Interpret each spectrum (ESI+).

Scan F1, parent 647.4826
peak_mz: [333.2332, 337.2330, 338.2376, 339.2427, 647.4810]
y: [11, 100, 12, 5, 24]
Tentative composition C37H68NaO7+. This ion alone may not settle the call. Retention 8.8 min.

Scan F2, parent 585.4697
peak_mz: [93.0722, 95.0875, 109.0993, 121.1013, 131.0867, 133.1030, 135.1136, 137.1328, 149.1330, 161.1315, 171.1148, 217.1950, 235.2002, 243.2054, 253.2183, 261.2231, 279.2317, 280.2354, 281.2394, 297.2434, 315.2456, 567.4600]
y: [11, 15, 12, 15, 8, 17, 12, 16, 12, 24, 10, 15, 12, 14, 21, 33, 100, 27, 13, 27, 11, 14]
Tentative composition C34H65O7+. This scan alone may not settle the call. (p = 0.88). Retention 7.6 min.
Peak formulas, by exact mass: m/z 121.1013 C9H13+; m/z 131.0867 C10H11+; m/z 137.1328 C10H17+; m/z 149.1330 C11H17+; m/z 217.1950 C16H25+; m/z 261.2231 C18H29O+; m/z 279.2317 C18H31O2+; m/z 297.2434 C18H33O3+

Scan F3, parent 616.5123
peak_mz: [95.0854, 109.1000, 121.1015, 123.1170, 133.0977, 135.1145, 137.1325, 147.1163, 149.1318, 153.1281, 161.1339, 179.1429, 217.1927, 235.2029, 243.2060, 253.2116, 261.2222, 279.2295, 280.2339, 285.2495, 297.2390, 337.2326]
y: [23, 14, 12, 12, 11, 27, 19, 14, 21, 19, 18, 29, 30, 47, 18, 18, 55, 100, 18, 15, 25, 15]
Tentative composition C35H70NO7+. This scan alone may not settle the call. Retention 8.5 min.

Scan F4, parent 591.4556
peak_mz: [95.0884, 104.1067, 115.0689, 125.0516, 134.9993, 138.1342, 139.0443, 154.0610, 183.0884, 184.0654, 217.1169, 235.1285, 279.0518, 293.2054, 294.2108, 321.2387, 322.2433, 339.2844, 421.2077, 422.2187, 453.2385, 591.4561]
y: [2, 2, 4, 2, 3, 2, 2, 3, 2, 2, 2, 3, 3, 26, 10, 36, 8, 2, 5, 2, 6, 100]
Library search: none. Formula: undetermined. Small ions: 154.0610 C6H8N3O2+, 104.1067 C5H14NO+. Retention 8.6 min.

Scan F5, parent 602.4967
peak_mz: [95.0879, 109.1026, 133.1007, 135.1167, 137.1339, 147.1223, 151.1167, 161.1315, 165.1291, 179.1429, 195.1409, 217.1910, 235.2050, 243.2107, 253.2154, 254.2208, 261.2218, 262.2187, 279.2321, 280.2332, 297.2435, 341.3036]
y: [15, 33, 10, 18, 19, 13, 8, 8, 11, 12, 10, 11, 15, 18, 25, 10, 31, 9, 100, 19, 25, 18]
Tentative composition C34H68NO7+. This ion alone may not settle the call. (p = 0.75). Retention 7.6 min.
Peak formulas, by exact mass: m/z 133.1007 C10H13+; m/z 135.1167 C10H15+; m/z 179.1429 C12H19O+; m/z 243.2107 C18H27+; m/z 261.2218 C18H29O+; m/z 279.2321 C18H31O2+; m/z 297.2435 C18H33O3+

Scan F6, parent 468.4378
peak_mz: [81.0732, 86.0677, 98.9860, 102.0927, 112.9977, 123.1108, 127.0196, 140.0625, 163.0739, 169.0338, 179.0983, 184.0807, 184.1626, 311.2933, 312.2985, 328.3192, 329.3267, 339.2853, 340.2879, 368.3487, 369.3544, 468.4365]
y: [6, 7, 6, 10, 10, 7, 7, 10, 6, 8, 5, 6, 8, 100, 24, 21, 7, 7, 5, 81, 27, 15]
Composition C29H58NO3+; not identified further. This scan alone may not settle the call. Retention 8.5 min.

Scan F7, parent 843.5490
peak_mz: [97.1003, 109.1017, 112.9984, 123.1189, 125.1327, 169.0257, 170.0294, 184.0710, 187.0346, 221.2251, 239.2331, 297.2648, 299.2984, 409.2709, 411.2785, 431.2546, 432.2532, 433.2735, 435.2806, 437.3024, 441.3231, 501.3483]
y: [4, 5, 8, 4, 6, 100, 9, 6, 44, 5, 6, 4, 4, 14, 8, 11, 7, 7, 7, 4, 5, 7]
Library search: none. Formula: undetermined. Small ions: 125.1327 C9H17+, 109.1017 C8H13+. Retention 8.8 min.

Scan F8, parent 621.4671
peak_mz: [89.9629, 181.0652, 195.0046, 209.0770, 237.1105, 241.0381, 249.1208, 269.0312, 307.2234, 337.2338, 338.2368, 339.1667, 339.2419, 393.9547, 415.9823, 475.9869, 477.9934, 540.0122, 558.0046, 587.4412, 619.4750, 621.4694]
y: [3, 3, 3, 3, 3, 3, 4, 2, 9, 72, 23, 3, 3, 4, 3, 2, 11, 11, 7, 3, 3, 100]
Tentative composition C35H66NaO7+. This scan alone may not settle the call. Retention 8.5 min.

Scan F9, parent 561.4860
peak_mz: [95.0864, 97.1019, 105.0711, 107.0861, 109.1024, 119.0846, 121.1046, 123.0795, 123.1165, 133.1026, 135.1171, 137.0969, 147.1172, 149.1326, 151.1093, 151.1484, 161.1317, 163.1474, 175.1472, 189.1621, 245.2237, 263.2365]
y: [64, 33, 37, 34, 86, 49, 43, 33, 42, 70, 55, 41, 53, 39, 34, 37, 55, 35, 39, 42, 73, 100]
Composition C36H65O4+; not identified further. This scan alone may not settle the call. Retention 8.4 min.

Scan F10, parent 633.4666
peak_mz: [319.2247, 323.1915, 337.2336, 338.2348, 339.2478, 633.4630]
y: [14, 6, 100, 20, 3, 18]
Tentative composition C36H66NaO7+. This scan alone may not settle the call. Retention 8.1 min.

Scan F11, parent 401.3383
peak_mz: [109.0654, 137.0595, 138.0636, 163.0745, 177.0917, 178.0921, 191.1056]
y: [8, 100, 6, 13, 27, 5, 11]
Tentative composition C27H45O2+. This scan alone may not settle the call. (p = 0.87). Retention 8.7 min.
Peak formulas, by exact mass: m/z 109.0654 C7H9O+; m/z 137.0595 C8H9O2+; m/z 177.0917 C11H13O2+
Possible structures for C27H44O2 [M+H]+ (probability): CC(=CCCC1(C)CCc2cc(O)cc(C)c2O1)CCCC(C)CCCC(C)C, p=27%; something else, p=73%

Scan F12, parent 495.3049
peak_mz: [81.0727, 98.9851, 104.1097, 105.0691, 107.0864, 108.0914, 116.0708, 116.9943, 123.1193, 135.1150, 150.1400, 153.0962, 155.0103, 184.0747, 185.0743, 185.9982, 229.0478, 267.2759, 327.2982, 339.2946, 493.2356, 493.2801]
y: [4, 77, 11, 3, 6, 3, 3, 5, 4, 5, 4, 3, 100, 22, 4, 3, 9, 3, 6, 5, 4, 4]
Tentative composition C24H48O8P+. This scan alone may not settle the call. (p = 0.84). Retention 7.7 min.
Peak formulas, by exact mass: m/z 98.9851 H4O4P+; m/z 107.0864 C8H11+; m/z 155.0103 C3H8O5P+; m/z 229.0478 C6H14O7P+

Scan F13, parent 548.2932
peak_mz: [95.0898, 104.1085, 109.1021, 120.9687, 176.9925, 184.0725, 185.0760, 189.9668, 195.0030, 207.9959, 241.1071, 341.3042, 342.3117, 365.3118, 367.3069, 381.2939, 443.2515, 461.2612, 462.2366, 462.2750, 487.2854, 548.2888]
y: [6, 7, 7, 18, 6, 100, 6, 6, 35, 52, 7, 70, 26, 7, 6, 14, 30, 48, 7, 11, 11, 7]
Tentative composition C24H48NNaO9P+. (p = 0.58). Retention 7.5 min.
Peak formulas, by exact mass: m/z 109.1021 C8H13+; m/z 120.9687 C2H2O4P+; m/z 176.9925 C3H7NaO5P+; m/z 184.0725 C9H12O4+•; m/z 195.0030 C3H9NaO6P+; m/z 241.1071 C12H17O5+; m/z 341.3042 C21H41O3+

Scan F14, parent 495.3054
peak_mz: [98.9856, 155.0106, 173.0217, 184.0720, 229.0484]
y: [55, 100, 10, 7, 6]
Tentative composition C24H48O8P+. This scan alone may not settle the call. (p = 0.86). Retention 7.8 min.
Peak formulas, by exact mass: m/z 155.0106 C3H8O5P+; m/z 173.0217 C3H10O6P+; m/z 229.0484 C6H14O7P+

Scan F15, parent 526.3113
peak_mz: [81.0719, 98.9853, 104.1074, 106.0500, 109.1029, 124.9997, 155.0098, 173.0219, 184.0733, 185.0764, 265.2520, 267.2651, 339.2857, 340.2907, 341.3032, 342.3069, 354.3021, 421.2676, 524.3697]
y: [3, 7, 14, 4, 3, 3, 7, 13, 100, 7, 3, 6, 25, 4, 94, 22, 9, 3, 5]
A weak lead: LPS 18:0, C24H48NO9P, [M+H]+. Retention 7.5 min.

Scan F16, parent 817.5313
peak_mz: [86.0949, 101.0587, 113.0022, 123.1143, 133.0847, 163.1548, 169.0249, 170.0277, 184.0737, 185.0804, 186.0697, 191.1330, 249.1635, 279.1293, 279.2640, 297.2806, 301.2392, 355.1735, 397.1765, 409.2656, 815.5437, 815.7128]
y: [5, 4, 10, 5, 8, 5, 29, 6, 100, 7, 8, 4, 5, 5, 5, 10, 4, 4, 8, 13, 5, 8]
A weak lead: PC 34:5;O3, C42H74NO11P, [M+NH4]+. (p = 0.59). Retention 8.7 min.
Peak formulas, by exact mass: m/z 169.0249 C6H5N2O4+; m/z 184.0737 C5H15NO4P+; m/z 185.0804 C9H13O4+; m/z 249.1635 C19H21+; m/z 297.2806 C19H37O2+; m/z 301.2392 C17H33O4+

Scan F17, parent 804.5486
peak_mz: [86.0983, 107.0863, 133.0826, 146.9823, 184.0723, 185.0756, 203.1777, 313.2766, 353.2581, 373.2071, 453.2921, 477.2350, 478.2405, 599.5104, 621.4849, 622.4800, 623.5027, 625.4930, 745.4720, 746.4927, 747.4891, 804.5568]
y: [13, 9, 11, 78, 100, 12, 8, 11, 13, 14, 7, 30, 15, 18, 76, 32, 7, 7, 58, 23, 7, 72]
Tentative composition C46H79NO8P+. Retention 8.2 min.

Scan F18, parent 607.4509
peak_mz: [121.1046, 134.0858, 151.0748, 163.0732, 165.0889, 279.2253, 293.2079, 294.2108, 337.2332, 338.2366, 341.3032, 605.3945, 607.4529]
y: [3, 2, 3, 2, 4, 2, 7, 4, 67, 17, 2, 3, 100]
Tentative composition C34H64NaO7+. This scan alone may not settle the call. Retention 7.6 min.

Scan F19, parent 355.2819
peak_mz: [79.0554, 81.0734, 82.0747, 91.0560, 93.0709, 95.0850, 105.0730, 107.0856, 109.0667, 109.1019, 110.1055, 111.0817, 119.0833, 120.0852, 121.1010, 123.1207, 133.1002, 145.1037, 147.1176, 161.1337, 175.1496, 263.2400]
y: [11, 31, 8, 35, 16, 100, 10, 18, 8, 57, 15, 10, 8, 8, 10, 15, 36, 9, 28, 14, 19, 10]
Composition C21H39O4+; not identified further. This scan alone may not settle the call. (p = 0.98). Retention 7.8 min.
Peak formulas, by exact mass: m/z 79.0554 C6H7+; m/z 93.0709 C7H9+; m/z 95.0850 C7H11+; m/z 107.0856 C8H11+; m/z 109.1019 C8H13+; m/z 111.0817 C7H11O+; m/z 121.1010 C9H13+; m/z 147.1176 C11H15+; m/z 161.1337 C12H17+

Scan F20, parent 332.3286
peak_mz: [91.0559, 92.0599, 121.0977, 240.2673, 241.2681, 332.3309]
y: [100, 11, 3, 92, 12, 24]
Composition C23H42N+; not identified further. This scan alone may not settle the call. Some main peaks are unassigned, so the spectrum may be mixed. Retention 7.4 min.

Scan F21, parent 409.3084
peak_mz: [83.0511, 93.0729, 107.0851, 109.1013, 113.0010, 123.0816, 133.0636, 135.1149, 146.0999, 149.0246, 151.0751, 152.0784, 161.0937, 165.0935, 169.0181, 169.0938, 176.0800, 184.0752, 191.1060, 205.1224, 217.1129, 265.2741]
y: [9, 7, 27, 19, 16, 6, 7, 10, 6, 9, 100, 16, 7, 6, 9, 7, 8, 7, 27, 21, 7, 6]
Tentative composition C28H41O2+. (p = 0.54). Retention 8.3 min.
Peak formulas, by exact mass: m/z 107.0851 C8H11+; m/z 109.1013 C8H13+; m/z 123.0816 C8H11O+; m/z 151.0751 C9H11O2+; m/z 205.1224 C13H17O2+
Possible structures for C28H40O2 [M+H]+ (probability): CC(C)=CCCC(C)=CCCC(C)=CCCC(C)=CCC1=CC(=O)C(C)=C(C)C1=O, p=10%; something else, p=90%

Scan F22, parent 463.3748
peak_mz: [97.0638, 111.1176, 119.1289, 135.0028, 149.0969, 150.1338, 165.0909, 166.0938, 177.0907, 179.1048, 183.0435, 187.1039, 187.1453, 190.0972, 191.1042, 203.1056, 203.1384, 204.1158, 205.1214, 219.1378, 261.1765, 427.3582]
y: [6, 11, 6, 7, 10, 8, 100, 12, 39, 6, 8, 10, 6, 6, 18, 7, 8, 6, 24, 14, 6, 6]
Likely formula C29H50O4 ([M+H]+, ion C29H51O4+). (p = 0.70). Retention 8.6 min.
Peak formulas, by exact mass: m/z 111.1176 C8H15+; m/z 149.0969 C10H13O+; m/z 165.0909 C10H13O2+; m/z 177.0907 C11H13O2+; m/z 219.1378 C14H19O2+; m/z 427.3582 C29H47O2+ loss of 2 H2O

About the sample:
Organism or sample type: Mus musculus
Instrument: maXis 4G
Material: caecum
Treatment: vehicle
Extract: methanol-water (7:3)
Dataset: Bile acids gavage experiment
